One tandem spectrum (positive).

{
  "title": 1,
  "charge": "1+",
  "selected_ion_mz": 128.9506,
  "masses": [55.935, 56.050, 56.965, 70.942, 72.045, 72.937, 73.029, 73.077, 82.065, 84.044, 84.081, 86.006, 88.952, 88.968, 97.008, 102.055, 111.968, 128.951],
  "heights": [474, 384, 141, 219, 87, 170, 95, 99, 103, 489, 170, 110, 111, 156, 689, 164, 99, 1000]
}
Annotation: Likely inorganic or metal-containing ion. This scan alone may not settle the call. tR 0.8 min.

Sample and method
Sample origin: Mus musculus
MS platform: Q Exactive
Time: day 64
Setting: normal light:dark cycle
Treatment: heat-killed Mycobacterium vaccae immunization
Material: blood plasma
Method: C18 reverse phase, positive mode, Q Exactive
Social defeat: no (home cage control)
Strain: C57BL/6N
Latitude and longitude as deposited: 40.10 N, 107.25 W
Data set: ONR Primary - plasma
Repository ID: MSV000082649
